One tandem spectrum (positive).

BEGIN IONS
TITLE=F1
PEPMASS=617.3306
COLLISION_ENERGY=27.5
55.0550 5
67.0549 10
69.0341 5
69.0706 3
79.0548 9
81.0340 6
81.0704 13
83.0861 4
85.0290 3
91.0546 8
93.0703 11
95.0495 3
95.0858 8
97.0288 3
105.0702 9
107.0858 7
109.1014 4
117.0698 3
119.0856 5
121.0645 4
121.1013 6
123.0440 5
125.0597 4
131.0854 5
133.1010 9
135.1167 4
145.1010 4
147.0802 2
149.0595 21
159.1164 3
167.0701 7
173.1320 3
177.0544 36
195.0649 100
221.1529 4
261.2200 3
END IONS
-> Tentative composition C34H49O10+.
Assigned peaks: 55.0550 = C4H7+ | 67.0549 = C5H7+ | 69.0341 = C4H5O+ | 79.0548 = C6H7+ | 81.0340 = C5H5O+ | 81.0704 = C6H9+ | 91.0546 = C7H7+ | 93.0703 = C7H9+ | 95.0858 = C7H11+ | 105.0702 = C8H9+ | 107.0858 = C8H11+ | 109.1014 = C8H13+ | 119.0856 = C9H11+ | 121.1013 = C9H13+ | 123.0440 = C7H7O2+ | 131.0854 = C10H11+ | 133.1010 = C10H13+ | 145.1010 = C11H13+ | 149.0595 = C9H9O2+ | 167.0701 = C9H11O3+ | 177.0544 = C10H9O3+ | 195.0649 = C10H11O4+

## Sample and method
Species named by the depositors: Coriandrum sativum
Mass spectrometer: Q Exactive
Dataset: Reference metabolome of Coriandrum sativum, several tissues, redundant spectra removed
